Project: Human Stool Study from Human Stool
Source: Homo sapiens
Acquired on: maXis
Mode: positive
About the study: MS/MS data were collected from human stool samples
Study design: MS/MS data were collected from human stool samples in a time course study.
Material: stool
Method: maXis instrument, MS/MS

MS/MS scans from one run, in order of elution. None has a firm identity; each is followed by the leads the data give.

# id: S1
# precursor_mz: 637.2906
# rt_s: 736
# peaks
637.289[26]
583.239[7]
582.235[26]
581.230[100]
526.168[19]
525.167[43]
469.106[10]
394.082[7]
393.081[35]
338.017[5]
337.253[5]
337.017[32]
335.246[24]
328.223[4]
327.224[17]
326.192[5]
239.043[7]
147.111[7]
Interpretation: Mass differences fit C4H8 to 581.230. By mass alone: 147.111 C6H15N2O2+.

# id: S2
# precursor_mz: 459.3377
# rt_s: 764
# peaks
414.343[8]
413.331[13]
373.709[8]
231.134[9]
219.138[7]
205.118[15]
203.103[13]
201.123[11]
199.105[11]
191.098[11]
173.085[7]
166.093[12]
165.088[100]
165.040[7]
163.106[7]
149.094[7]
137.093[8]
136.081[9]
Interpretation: Mass differences fit CH2O2 to 413.331. By mass alone: 163.106 C6H15N2O3+.

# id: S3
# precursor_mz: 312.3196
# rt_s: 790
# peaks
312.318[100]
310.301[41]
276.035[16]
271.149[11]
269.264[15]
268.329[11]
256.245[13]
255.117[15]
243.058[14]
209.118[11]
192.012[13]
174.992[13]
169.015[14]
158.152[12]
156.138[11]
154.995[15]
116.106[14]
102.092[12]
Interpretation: Mass differences fit CO2 to 268.329.

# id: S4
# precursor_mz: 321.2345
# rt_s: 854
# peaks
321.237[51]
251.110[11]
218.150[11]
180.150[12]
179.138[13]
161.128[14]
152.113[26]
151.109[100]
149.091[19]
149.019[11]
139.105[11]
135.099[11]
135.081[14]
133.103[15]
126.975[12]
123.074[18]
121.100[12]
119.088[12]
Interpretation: By mass alone: 149.091 C5H13N2O3+.
